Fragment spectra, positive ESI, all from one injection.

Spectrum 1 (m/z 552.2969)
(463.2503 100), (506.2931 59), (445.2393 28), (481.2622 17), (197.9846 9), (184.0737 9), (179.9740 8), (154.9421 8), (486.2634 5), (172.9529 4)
Losses from the precursor: CH2O2 to 506.2931. Ranked ion formulas (unconfirmed): C27H47NNaO7S+, score 0.48. tR 6.8 min.

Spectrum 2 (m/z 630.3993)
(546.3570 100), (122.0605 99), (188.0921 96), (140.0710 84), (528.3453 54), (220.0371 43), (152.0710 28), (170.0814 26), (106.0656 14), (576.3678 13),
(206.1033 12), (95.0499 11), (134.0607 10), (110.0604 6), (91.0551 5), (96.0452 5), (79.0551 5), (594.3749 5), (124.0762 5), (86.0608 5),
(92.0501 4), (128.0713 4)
Small ions: 152.0710 C8H10NO2+, 140.0710 C7H10NO2+, 122.0605 C7H8NO+, 110.0604 C6H8NO+, 106.0656 C7H8N+, 96.0452 C5H6NO+, 95.0499 C6H7O+, 91.0551 C7H7+, 79.0551 C6H7+. Ranked ion formulas (unconfirmed): C34H57NNaO8+, score 0.12. tR 6.5 min.

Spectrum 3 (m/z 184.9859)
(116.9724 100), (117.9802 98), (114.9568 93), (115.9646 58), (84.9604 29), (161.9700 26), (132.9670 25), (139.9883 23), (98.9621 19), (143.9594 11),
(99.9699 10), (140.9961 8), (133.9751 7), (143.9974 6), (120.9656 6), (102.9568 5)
Likely inorganic or metal-containing ion. (p = 0.80). tR 6.4 min.

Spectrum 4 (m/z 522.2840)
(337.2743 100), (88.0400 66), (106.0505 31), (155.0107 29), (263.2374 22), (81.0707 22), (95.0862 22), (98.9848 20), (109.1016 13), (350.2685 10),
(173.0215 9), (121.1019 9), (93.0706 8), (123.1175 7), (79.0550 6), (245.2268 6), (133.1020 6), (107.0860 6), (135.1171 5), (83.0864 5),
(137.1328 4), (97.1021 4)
The ion is C24H45NO9P+. (p = 1.00). tR 7.0 min.
Peaks: 79.0550 = C6H7+; 81.0707 = C6H9+; 83.0864 = C6H11+; 88.0400 = C3H6NO2+; 93.0706 = C7H9+; 95.0862 = C7H11+; 97.1021 = C7H13+; 98.9848 = H4O4P+; 106.0505 = C3H8NO3+; 107.0860 = C8H11+; 109.1016 = C8H13+; 121.1019 = C9H13+; 123.1175 = C9H15+; 133.1020 = C10H13+; 135.1171 = C10H15+; 137.1328 = C10H17+; 155.0107 = C3H8O5P+; 173.0215 = C3H10O6P+; 245.2268 = C18H29+; 263.2374 = C18H31O+

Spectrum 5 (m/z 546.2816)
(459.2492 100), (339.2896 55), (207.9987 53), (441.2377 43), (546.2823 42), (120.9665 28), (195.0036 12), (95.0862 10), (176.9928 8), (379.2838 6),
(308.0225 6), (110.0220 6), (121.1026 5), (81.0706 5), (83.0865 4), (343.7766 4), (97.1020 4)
The ion is C24H46NNaO9P+. tR 8.1 min.

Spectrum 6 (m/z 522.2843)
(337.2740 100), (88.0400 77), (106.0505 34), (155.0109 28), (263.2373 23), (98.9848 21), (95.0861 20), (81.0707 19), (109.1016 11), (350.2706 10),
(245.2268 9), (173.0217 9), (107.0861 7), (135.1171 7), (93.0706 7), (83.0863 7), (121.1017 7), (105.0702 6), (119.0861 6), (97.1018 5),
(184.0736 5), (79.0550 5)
The ion is C24H45NO9P+. Likely class: Glycerophospholipids. (p = 1.00). tR 7.2 min.
Peaks: 79.0550 = C6H7+; 81.0707 = C6H9+; 83.0863 = C6H11+; 88.0400 = C3H6NO2+; 93.0706 = C7H9+; 95.0861 = C7H11+; 97.1018 = C7H13+; 98.9848 = H4O4P+; 105.0702 = C8H9+; 106.0505 = C3H8NO3+; 107.0861 = C8H11+; 109.1016 = C8H13+; 119.0861 = C9H11+; 121.1017 = C9H13+; 135.1171 = C10H15+; 155.0109 = C3H8O5P+; 173.0217 = C3H10O6P+; 184.0736 = C5H15NO4P+; 245.2268 = C18H29+; 350.2706 = C21H36NO3+ (loss of C3H9O6P)

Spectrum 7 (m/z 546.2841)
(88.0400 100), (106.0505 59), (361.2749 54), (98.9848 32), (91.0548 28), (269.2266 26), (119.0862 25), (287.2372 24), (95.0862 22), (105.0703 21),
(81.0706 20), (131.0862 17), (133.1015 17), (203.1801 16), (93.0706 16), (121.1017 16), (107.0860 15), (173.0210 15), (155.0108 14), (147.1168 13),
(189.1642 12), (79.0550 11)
A weak lead: LPS 20:4, C26H44NO9P, [M+H]+. (p = 0.57). tR 7.2 min.
Peaks: 79.0550 = C6H7+; 81.0706 = C6H9+; 88.0400 = C3H6NO2+; 91.0548 = C7H7+; 93.0706 = C7H9+; 95.0862 = C7H11+; 98.9848 = H4O4P+; 105.0703 = C8H9+; 106.0505 = C3H8NO3+; 107.0860 = C8H11+; 119.0862 = C9H11+; 121.1017 = C9H13+; 131.0862 = C10H11+; 133.1015 = C10H13+; 147.1168 = C11H15+; 155.0108 = C3H8O5P+; 173.0210 = C3H10O6P+; 189.1642 = C14H21+; 203.1801 = C15H23+; 361.2749 = C23H37O3+ (loss of C3H8NO6P)

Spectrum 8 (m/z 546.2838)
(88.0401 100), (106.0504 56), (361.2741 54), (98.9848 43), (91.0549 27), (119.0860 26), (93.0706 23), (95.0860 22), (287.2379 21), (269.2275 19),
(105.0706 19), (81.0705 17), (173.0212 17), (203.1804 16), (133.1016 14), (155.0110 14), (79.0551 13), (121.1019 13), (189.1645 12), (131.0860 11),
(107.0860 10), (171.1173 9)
A weak lead: LPS 20:4, C26H44NO9P, [M+H]+. (p = 0.58). tR 7.0 min.
Peaks: 79.0551 = C6H7+; 81.0705 = C6H9+; 88.0401 = C3H6NO2+; 91.0549 = C7H7+; 93.0706 = C7H9+; 95.0860 = C7H11+; 98.9848 = H4O4P+; 105.0706 = C8H9+; 106.0504 = C3H8NO3+; 107.0860 = C8H11+; 119.0860 = C9H11+; 121.1019 = C9H13+; 131.0860 = C10H11+; 133.1016 = C10H13+; 155.0110 = C3H8O5P+; 171.1173 = C13H15+; 173.0212 = C3H10O6P+; 189.1645 = C14H21+; 203.1804 = C15H23+; 269.2275 = C20H29+; 287.2379 = C20H31O+

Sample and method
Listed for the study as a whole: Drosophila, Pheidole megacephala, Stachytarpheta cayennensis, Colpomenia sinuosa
MS platform: Q Exactive
Run details: material: insect; extract: methanol-water (4:1); method: C18 reverse phase, positive mode, Q Exactive; latitude and longitude as deposited: 21.63 N, 158.05 W
Data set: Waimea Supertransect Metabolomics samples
